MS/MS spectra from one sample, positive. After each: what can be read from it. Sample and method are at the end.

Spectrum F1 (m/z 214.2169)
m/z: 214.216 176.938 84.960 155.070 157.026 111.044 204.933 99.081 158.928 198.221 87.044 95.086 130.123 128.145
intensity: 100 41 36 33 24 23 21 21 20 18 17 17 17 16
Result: Likely formula C13H27NO ([M+H]+, ion C13H28NO+). Some main peaks are unassigned, so the spectrum may be mixed. Elutes at 3.9 min.

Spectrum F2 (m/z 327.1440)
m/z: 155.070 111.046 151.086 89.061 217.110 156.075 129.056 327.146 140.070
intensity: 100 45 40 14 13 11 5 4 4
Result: Best ion formula, uncertain: C16H23O7+. Estimated probability 0.61. Elutes at 4.8 min.
Annotated peaks: 327.146 = precursor; 217.110 = C10H17O5+ (C6H6O2 lost); 155.070 = C8H11O3+ (C8H12O4 lost); 129.056 = C6H9O3+ (C10H14O4 lost); 111.046 = C6H7O2+; 89.061 = C4H9O2+

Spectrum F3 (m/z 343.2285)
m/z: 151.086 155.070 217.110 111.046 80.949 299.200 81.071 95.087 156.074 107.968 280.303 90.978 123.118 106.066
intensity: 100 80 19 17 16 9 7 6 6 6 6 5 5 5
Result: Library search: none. No formula scored well. Small ions: 123.118 C9H15+, 106.066 C7H8N+, 95.087 C7H11+, 81.071 C6H9+. Elutes at 9.0 min.

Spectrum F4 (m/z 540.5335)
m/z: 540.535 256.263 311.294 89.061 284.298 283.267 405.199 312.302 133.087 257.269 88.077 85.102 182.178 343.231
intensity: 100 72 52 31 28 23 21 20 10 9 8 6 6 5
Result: Best ion formula, uncertain: C34H70NO3+. Estimated probability 0.86. Elutes at 7.0 min.
Annotated peaks: 540.535 = precursor; 311.294 = C20H39O2+; 284.298 = C18H38NO+; 283.267 = C18H35O2+; 256.263 = C16H34NO+; 88.077 = C4H10NO+; 85.102 = C6H13+

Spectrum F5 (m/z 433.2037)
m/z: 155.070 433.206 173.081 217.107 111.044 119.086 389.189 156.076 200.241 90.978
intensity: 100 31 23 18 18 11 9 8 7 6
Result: [M+H]+ of C20H32O10; best candidate, uncertain: 1,4,7,14,17,20-hexaoxacyclohexacosane-8,13,21,26-tetrone, O=C1CCCCC(=O)OCCOCCOC(=O)CCCCC(=O)OCCOCCO1. Likely class: Carboxylic acids and derivatives. Estimated probability 0.64. Elutes at 7.7 min.
Chance of each structure for C20H32O10 [M+H]+: 1,4,7,14,17,20-hexaoxacyclohexacosane-8,13,21,26-tetrone, O=C1CCCCC(=O)OCCOCCOC(=O)CCCCC(=O)OCCOCCO1: 0.64; none of these: 0.36
Annotated peaks: 433.206 = precursor; 217.107 = C10H17O5+; 173.081 = C8H13O4+; 155.070 = C8H11O3+; 119.086 = C9H11+; 111.044 = C6H7O2+

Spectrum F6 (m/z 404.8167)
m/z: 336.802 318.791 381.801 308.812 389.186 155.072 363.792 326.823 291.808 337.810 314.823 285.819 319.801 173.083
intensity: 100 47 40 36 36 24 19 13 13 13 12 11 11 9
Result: Likely inorganic or metal-containing ion. Estimated probability 0.80. Elutes at 11.2 min.

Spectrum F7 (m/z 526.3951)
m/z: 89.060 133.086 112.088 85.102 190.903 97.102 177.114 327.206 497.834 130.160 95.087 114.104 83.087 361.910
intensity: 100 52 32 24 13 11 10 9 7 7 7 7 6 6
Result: Best ion formula, uncertain: C26H56NO9+. Estimated probability 0.66. Elutes at 9.8 min.
Chance of each structure: CCCCCCCCCCCC(=O)OCCOCCOCCOCCOCCOCCOCCO as [M+NH4]+: 0.23; CCCCCCCCOCCOCCOCCOCCOCCOCCOCCOCCOCCN as [M+H]+: 0.04; none of these: 0.73
Annotated peaks: 177.114 = C8H17O4+; 133.086 = C6H13O3+; 97.102 = C7H13+; 95.087 = C7H11+; 89.060 = C4H9O2+; 85.102 = C6H13+; 83.087 = C6H11+

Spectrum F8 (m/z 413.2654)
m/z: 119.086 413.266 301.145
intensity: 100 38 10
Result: Tentatively 7alpha-hydroxy-3-oxo-5beta-cholan-24-oate, CC(CCC(=O)O)C1CCC2C3C(O)CC4CC(=O)CCC4(C)C3CCC12C or a related isomer (C24H38O4, [M+Na]+). Estimated probability 0.55. Elutes at 5.7 min.
Chance of each structure for C24H38O4 [M+Na]+: 7alpha-hydroxy-3-oxo-5beta-cholan-24-oate, CC(CCC(=O)O)C1CCC2C3C(O)CC4CC(=O)CCC4(C)C3CCC12C: 0.14; CC(CCC(=O)O)C1CCC2C3CC(=O)C4CC(O)CCC4(C)C3CCC12C: 0.14; Apocholic acid, CC(CCC(=O)O)C1CCC2=C3CCC4CC(O)CCC4(C)C3CC(O)C21C: 0.13; 3beta-Hydroxy-11-oxo-5beta-cholan-24-oic Acid, CC(CCC(=O)O)C1CCC2C3CCC4CC(O)CCC4(C)C3C(=O)CC12C: 0.07; none of these: 0.52
Annotated peaks: 413.266 = precursor; 301.145 = C16H22NaO4+ (C8H16 lost); 119.086 = C9H11+

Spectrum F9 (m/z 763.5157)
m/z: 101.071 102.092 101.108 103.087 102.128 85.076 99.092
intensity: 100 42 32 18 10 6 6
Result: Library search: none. No formula scored well. Small ions: 103.087 C4H11N2O+, 102.128 C6H16N+, 101.108 C5H13N2+, 101.071 C4H9N2O+, 99.092 C5H11N2+, 85.076 C4H9N2+. Elutes at 9.5 min.

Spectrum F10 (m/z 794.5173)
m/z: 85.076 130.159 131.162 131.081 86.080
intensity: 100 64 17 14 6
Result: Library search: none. No formula scored well. Small ions: 130.159 C8H20N+, 85.076 C4H9N2+. Elutes at 9.5 min.

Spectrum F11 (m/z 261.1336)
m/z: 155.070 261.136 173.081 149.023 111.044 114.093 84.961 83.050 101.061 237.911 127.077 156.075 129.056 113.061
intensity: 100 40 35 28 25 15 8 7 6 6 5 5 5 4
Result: Likely magnesium adduct ion: MgC12H19N3O2+. Estimated probability 0.65. Elutes at 4.6 min.

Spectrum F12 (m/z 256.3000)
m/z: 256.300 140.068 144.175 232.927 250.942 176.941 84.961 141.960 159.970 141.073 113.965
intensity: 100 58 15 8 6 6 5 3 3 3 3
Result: Best ion formula, uncertain: C17H38N+. This spectrum alone may not be enough to confirm it. Elutes at 3.3 min.

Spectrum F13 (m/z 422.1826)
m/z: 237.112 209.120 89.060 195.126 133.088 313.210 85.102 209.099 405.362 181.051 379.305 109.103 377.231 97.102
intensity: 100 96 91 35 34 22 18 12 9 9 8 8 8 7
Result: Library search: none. Ranked ion formulas (unconfirmed): C18H32NO8S+ (score 0.14, explains 78%). Small ions: 109.103 C8H13+, 97.102 C7H13+, 89.060 C4H9O2+, 85.102 C6H13+. Elutes at 8.3 min.

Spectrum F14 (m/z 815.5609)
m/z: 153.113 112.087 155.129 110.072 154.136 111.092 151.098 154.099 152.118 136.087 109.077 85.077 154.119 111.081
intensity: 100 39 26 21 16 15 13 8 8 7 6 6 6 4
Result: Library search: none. No formula scored well. Small ions: 109.077 C6H9N2+, 85.077 C4H9N2+. Elutes at 9.6 min.

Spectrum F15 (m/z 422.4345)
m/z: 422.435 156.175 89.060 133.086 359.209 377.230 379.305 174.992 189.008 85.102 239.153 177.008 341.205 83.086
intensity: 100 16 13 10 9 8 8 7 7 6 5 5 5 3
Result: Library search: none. No formula scored well. Small ions: 156.175 C10H22N+, 89.060 C4H9O2+, 85.102 C6H13+, 83.086 C6H11+. Elutes at 9.4 min.

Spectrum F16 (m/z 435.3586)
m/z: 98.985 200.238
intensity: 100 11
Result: [M+H]+ of C24H51O4P; best candidate, uncertain: Tris(2-ethylhexyl)phosphate, CCCCC(CC)COP(=O)(OCC(CC)CCCC)OCC(CC)CCCC. Likely class: Organic phosphoric acids and derivatives. Estimated probability 0.65. Elutes at 9.9 min.
Chance of each structure for C24H51O4P [M+H]+: Tris(2-ethylhexyl)phosphate, CCCCC(CC)COP(=O)(OCC(CC)CCCC)OCC(CC)CCCC: 0.65; none of these: 0.35
Annotated peaks: 98.985 = H4O4P+

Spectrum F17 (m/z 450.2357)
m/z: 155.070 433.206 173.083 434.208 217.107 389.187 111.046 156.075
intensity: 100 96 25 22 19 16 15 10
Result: Likely 1,4,7,14,17,20-hexaoxacyclohexacosane-8,13,21,26-tetrone, O=C1CCCCC(=O)OCCOCCOC(=O)CCCCC(=O)OCCOCCO1 (C20H32O10, [M+NH4]+). Estimated probability 0.73. Elutes at 7.5 min.
Chance of each structure for C20H32O10 [M+NH4]+: 1,4,7,14,17,20-hexaoxacyclohexacosane-8,13,21,26-tetrone, O=C1CCCCC(=O)OCCOCCOC(=O)CCCCC(=O)OCCOCCO1: 0.73; none of these: 0.27
Annotated peaks: 433.206 = C20H33O10+ (NH3 lost); 217.107 = C10H17O5+; 173.083 = C8H13O4+; 155.070 = C8H11O3+; 111.046 = C6H7O2+

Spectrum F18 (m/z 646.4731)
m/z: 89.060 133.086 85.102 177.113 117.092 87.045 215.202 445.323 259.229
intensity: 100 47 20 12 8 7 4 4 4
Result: [M+NH4]+ of C31H64O12; best candidate, uncertain: CCCCCCCCCOCCOCCOCCOCCOCCOCCOCCOCCOCCOCCOCCO. Estimated probability 0.67. Elutes at 5.7 min.
Chance of each structure for C31H64O12 [M+NH4]+: CCCCCCCCCOCCOCCOCCOCCOCCOCCOCCOCCOCCOCCOCCO: 0.67; none of these: 0.33
Annotated peaks: 259.229 = C15H31O3+; 215.202 = C13H27O2+; 177.113 = C8H17O4+; 133.086 = C6H13O3+; 117.092 = C6H13O2+; 89.060 = C4H9O2+; 87.045 = C4H7O2+; 85.102 = C6H13+

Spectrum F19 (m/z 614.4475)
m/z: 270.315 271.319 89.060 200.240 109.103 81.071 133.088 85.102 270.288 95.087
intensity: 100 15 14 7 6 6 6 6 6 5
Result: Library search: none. Ranked ion formulas (unconfirmed): C30H64NO11+ (score 0.15, explains 74%). Small ions: 109.103 C8H13+, 89.060 C4H9O2+, 85.102 C6H13+, 81.071 C6H9+. Elutes at 9.8 min.

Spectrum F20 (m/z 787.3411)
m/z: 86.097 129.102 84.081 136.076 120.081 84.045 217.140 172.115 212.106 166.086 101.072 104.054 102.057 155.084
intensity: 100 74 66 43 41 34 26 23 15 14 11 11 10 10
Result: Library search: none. No formula scored well. Small ions: 102.057 C4H8NO2+, 101.072 C4H9N2O+, 86.097 C5H12N+, 84.081 C5H10N+. Elutes at 4.1 min.

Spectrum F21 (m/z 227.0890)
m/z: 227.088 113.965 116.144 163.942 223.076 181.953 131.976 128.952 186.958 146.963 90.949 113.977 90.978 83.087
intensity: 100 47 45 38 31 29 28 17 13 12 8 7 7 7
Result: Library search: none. No formula scored well. Small ions: 83.087 C6H11+. Elutes at 3.2 min.

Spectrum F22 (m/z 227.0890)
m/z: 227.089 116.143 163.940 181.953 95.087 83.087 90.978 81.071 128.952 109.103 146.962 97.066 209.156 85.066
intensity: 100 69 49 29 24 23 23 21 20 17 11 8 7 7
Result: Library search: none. No formula scored well. Small ions: 95.087 C7H11+, 83.087 C6H11+, 81.071 C6H9+. Elutes at 3.9 min.

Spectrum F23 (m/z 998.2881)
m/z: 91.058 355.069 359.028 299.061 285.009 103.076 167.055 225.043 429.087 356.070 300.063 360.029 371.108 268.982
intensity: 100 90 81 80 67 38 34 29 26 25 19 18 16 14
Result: Likely siloxane background ion. Estimated probability 0.95. Elutes at 10.1 min.

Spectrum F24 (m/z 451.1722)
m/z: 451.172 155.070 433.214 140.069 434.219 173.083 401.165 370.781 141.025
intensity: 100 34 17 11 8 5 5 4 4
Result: Best ion formula, uncertain: C24H28NaO7+. This ion alone may not settle the call. Elutes at 4.9 min.

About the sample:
Sample origin: Homo sapiens
Mass spectrometer: Q Exactive
Study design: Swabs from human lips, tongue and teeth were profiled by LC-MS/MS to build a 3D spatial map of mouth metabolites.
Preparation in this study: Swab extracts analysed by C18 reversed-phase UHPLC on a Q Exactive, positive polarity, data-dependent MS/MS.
Method: C18 RP-UHPLC, Q Exactive, positive mode
Material: mouth swab
Dataset: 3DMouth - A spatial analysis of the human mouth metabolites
